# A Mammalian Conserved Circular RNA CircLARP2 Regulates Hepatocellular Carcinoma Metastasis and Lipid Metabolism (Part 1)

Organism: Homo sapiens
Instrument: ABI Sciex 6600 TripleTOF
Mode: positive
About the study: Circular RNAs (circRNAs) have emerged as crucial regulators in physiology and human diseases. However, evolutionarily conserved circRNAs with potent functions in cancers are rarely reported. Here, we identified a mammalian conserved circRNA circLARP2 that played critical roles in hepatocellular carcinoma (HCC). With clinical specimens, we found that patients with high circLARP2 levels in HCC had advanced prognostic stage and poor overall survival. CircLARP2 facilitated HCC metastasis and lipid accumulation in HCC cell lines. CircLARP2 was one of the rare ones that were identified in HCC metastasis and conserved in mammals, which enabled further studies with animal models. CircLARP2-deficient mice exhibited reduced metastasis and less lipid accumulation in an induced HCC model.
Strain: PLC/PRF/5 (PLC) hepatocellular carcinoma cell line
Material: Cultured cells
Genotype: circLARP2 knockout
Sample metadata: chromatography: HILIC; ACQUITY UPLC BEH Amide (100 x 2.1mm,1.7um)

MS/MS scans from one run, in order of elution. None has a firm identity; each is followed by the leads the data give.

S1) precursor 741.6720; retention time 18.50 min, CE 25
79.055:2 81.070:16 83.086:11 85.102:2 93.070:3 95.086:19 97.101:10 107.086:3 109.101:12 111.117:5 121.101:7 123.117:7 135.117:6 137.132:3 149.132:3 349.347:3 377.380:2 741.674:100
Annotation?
Best ion formula, uncertain: C49H89O4+.
Peak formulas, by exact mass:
- 79.055 = C6H7+
- 81.070 = C6H9+
- 83.086 = C6H11+
- 85.102 = C6H13+
- 93.070 = C7H9+
- 95.086 = C7H11+
- 97.101 = C7H13+
- 107.086 = C8H11+
- 109.101 = C8H13+
- 111.117 = C8H15+
- 121.101 = C9H13+
- 123.117 = C9H15+
- 135.117 = C10H15+
- 137.132 = C10H17+
- 149.132 = C11H17+
- 349.347 = C24H45O+
- 741.674 = C49H89O4+ precursor

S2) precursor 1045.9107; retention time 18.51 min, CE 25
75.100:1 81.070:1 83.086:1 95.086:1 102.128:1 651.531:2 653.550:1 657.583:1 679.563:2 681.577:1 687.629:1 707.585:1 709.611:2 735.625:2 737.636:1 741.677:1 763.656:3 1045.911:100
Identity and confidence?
Best ion formula, uncertain: C67H122NaO6+. The spectrum may be mixed.
Peak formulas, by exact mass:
- 81.070 = C6H9+
- 83.086 = C6H11+
- 95.086 = C7H11+
- 651.531 = C41H72NaO4+
- 657.583 = C43H77O4+
- 679.563 = C43H76NaO4+
- 687.629 = C45H83O4+
- 735.625 = C47H84NaO4+
- 741.677 = C49H89O4+
- 763.656 = C49H88NaO4+
- 1045.911 = C67H122NaO6+ precursor

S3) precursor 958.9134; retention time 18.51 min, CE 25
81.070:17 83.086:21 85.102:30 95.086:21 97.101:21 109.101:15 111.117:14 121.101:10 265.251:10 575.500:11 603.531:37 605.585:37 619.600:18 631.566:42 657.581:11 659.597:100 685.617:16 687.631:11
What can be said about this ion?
Best ion formula, uncertain: C62H120NO5+. Another ion of the same compound would help confirm this.
Peak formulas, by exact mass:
- 81.070 = C6H9+
- 83.086 = C6H11+
- 85.102 = C6H13+
- 95.086 = C7H11+
- 97.101 = C7H13+
- 109.101 = C8H13+
- 111.117 = C8H15+
- 121.101 = C9H13+
- 605.585 = C40H77O3+
- 631.566 = C41H75O4+
- 659.597 = C43H79O4+
- 687.631 = C45H83O4+

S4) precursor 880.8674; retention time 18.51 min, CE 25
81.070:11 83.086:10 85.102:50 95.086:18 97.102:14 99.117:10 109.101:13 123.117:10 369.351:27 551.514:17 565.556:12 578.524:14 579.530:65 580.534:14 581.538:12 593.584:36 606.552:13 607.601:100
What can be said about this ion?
Fragments with one fitting formula: 123.117 C9H15+, 109.101 C8H13+, 99.117 C7H15+, 97.102 C7H13+, 95.086 C7H11+, 85.102 C6H13+, 83.086 C6H11+, 81.070 C6H9+.

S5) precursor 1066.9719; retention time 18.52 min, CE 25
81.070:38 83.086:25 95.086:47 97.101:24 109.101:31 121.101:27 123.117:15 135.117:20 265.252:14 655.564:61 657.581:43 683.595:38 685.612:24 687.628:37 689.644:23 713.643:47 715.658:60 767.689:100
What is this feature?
Composition C69H128NO6+; not identified further. Class: Glycerolipids.
Peak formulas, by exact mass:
- 81.070 = C6H9+
- 83.086 = C6H11+
- 95.086 = C7H11+
- 97.101 = C7H13+
- 109.101 = C8H13+
- 121.101 = C9H13+
- 123.117 = C9H15+
- 135.117 = C10H15+
- 655.564 = C43H75O4+
- 657.581 = C43H77O4+
- 685.612 = C45H81O4+
- 687.628 = C45H83O4+
- 689.644 = C45H85O4+
- 713.643 = C47H85O4+
- 715.658 = C47H87O4+

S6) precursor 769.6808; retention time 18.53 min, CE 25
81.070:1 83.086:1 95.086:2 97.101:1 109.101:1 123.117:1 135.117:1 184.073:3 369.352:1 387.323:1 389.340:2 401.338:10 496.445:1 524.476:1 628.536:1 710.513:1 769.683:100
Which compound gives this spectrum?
Fragments with one fitting formula: 135.117 C10H15+, 123.117 C9H15+, 109.101 C8H13+, 97.101 C7H13+, 95.086 C7H11+, 83.086 C6H11+, 81.070 C6H9+.

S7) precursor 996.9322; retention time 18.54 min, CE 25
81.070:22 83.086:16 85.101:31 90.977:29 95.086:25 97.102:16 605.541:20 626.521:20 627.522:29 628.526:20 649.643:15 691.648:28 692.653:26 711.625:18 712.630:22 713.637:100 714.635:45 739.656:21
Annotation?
Fragments with one fitting formula: 97.102 C7H13+, 95.086 C7H11+, 85.101 C6H13+, 83.086 C6H11+, 81.070 C6H9+. The spectrum may be mixed.

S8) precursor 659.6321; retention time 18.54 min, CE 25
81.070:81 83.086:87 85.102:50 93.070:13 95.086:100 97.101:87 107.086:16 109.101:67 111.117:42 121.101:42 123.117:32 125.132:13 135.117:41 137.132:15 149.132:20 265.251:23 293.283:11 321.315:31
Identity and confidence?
Tentatively the lipid FA 44:3;O (C44H82O3, [M+H]+). The spectrum may be mixed.
Peak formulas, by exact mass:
- 81.070 = C6H9+
- 83.086 = C6H11+
- 85.102 = C6H13+
- 93.070 = C7H9+
- 95.086 = C7H11+
- 97.101 = C7H13+
- 107.086 = C8H11+
- 109.101 = C8H13+
- 111.117 = C8H15+
- 121.101 = C9H13+
- 123.117 = C9H15+
- 125.132 = C9H17+
- 135.117 = C10H15+
- 137.132 = C10H17+
- 149.132 = C11H17+
- 293.283 = C20H37O+
- 321.315 = C22H41O+

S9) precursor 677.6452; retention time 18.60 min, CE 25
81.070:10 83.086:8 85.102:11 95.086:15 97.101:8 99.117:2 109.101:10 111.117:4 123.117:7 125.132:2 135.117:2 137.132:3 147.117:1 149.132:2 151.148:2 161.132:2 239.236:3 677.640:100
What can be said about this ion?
Fragments with one fitting formula: 161.132 C12H17+, 151.148 C11H19+, 149.132 C11H17+, 147.117 C11H15+, 137.132 C10H17+, 135.117 C10H15+, 125.132 C9H17+, 123.117 C9H15+, 111.117 C8H15+, 109.101 C8H13+, 99.117 C7H15+, 97.101 C7H13+, 95.086 C7H11+, 85.102 C6H13+, 83.086 C6H11+, 81.070 C6H9+.

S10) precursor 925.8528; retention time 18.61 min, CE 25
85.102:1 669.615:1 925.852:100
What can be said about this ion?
Best ion formula, uncertain: C59H114NaO5+.
Peak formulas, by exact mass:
- 85.102 = C6H13+
- 669.615 = C43H82NaO3+
- 925.852 = C59H114NaO5+ precursor

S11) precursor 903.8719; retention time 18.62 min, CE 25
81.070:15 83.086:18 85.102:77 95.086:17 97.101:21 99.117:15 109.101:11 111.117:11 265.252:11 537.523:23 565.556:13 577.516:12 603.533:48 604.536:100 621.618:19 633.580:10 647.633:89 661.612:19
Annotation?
Best ion formula, uncertain: C59H115O5+.
Peak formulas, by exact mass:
- 81.070 = C6H9+
- 83.086 = C6H11+
- 85.102 = C6H13+
- 95.086 = C7H11+
- 97.101 = C7H13+
- 99.117 = C7H15+
- 109.101 = C8H13+
- 111.117 = C8H15+
- 265.252 = C18H33O+
- 537.523 = C35H69O3+
- 565.556 = C37H73O3+
- 621.618 = C41H81O3+
- 633.580 = C41H77O4+
- 647.633 = C43H83O3+
- 661.612 = C43H81O4+

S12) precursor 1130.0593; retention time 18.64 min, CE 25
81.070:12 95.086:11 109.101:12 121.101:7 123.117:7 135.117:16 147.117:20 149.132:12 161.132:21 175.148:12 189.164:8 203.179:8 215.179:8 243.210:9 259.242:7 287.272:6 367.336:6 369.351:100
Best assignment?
Fragments with one fitting formula: 161.132 C12H17+, 149.132 C11H17+, 147.117 C11H15+, 135.117 C10H15+, 123.117 C9H15+, 121.101 C9H13+, 109.101 C8H13+, 95.086 C7H11+, 81.070 C6H9+.

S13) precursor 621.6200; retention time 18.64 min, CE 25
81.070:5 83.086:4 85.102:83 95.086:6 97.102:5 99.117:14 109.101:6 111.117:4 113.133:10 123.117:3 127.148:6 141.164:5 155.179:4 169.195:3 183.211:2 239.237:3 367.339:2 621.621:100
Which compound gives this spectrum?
Fragments with one fitting formula: 141.164 C10H21+, 127.148 C9H19+, 113.133 C8H17+, 109.101 C8H13+, 99.117 C7H15+, 95.086 C7H11+, 85.102 C6H13+, 81.070 C6H9+.

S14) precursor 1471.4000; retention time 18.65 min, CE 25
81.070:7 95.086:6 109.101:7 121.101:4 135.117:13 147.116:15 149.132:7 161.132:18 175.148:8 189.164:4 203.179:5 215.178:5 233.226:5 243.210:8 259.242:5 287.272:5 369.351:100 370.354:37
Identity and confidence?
Fragments with one fitting formula: 161.132 C12H17+, 149.132 C11H17+, 147.116 C11H15+, 135.117 C10H15+, 109.101 C8H13+, 95.086 C7H11+, 81.070 C6H9+.

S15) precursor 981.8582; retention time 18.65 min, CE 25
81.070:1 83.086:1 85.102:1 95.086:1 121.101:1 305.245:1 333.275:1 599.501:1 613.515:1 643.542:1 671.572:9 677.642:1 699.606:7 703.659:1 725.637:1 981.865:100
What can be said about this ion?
Best ion formula, uncertain: C62H118KO5+.
Peak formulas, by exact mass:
- 81.070 = C6H9+
- 83.086 = C6H11+
- 85.102 = C6H13+
- 95.086 = C7H11+
- 121.101 = C9H13+
- 643.542 = C40H76KO3+
- 671.572 = C42H80KO3+
- 699.606 = C44H84KO3+
- 703.659 = C46H87O4+
- 981.865 = C62H118KO5+ precursor

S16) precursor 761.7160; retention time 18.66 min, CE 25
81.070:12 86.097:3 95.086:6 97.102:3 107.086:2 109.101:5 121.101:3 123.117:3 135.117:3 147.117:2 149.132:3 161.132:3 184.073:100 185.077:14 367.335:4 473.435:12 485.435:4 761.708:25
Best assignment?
Fragments with one fitting formula: 95.086 C7H11+, 81.070 C6H9+.

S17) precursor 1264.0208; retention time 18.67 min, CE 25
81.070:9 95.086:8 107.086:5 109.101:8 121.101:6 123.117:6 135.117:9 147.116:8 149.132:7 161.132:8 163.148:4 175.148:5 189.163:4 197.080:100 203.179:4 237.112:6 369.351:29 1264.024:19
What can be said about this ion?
Fragments with one fitting formula: 161.132 C12H17+, 149.132 C11H17+, 147.116 C11H15+, 135.117 C10H15+, 123.117 C9H15+, 121.101 C9H13+, 109.101 C8H13+, 95.086 C7H11+, 81.070 C6H9+.

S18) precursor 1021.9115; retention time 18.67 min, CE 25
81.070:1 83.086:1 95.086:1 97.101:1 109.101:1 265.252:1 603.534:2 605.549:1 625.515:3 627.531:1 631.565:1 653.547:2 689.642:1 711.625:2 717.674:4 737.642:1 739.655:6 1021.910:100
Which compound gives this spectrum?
Composition C65H122NaO6+; not identified further. Class: Glycerolipids. A better scan would help confirm this.
Peak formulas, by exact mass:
- 81.070 = C6H9+
- 83.086 = C6H11+
- 95.086 = C7H11+
- 97.101 = C7H13+
- 109.101 = C8H13+
- 265.252 = C18H33O+
- 627.531 = C39H72NaO4+
- 653.547 = C41H74NaO4+
- 689.642 = C43H86NaO4+
- 711.625 = C45H84NaO4+
- 737.642 = C47H86NaO4+
- 1021.910 = C65H122NaO6+ precursor

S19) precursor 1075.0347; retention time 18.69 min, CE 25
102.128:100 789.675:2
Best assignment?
Best ion formula, uncertain: C69H136NO6+.

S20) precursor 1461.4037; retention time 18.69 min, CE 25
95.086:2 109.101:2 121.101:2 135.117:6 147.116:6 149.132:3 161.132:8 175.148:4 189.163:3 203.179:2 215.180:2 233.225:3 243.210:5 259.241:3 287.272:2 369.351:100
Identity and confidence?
Fragments with one fitting formula: 147.116 C11H15+, 135.117 C10H15+.

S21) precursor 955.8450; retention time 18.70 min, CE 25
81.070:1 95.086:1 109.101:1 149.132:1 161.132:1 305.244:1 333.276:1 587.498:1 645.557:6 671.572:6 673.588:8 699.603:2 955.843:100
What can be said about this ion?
Fragments with one fitting formula: 149.132 C11H17+, 109.101 C8H13+, 95.086 C7H11+, 81.070 C6H9+.

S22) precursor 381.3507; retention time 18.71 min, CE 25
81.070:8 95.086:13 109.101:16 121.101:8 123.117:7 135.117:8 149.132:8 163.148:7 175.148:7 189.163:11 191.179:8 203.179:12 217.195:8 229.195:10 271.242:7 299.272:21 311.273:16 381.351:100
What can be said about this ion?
Composition C28H45+; not identified further.
Peak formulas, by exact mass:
- 81.070 = C6H9+
- 95.086 = C7H11+
- 109.101 = C8H13+
- 121.101 = C9H13+
- 123.117 = C9H15+
- 135.117 = C10H15+
- 149.132 = C11H17+
- 163.148 = C12H19+
- 175.148 = C13H19+
- 189.163 = C14H21+
- 191.179 = C14H23+
- 203.179 = C15H23+
- 217.195 = C16H25+
- 229.195 = C17H25+
- 271.242 = C20H31+
- 311.273 = C23H35+ (C5H10 lost)
- 381.351 = C28H45+ precursor

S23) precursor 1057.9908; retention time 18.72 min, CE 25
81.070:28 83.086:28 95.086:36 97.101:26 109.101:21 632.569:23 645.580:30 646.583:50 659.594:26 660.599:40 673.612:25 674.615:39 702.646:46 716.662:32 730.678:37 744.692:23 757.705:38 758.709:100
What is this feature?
Best ion formula, uncertain: C68H130NO6+. The selected precursor is its M+1 isotope peak.

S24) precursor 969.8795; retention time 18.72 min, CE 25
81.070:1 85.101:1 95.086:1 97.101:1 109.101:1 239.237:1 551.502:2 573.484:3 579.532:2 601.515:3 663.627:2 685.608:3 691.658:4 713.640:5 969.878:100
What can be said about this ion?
Composition C61H118NaO6+; not identified further. Class: Glycerolipids.
Peak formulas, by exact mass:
- 81.070 = C6H9+
- 85.101 = C6H13+
- 95.086 = C7H11+
- 97.101 = C7H13+
- 109.101 = C8H13+
- 239.237 = C16H31O+
- 573.484 = C35H66NaO4+
- 579.532 = C35H72NaO4+
- 691.658 = C43H88NaO4+
- 969.878 = C61H118NaO6+ precursor

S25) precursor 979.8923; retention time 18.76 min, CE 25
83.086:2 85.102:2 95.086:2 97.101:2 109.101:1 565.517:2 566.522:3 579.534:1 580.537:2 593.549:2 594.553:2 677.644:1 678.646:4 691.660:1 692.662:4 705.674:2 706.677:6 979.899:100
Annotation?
Fragments with one fitting formula: 109.101 C8H13+, 97.101 C7H13+, 95.086 C7H11+, 85.102 C6H13+, 83.086 C6H11+. The spectrum may be mixed.
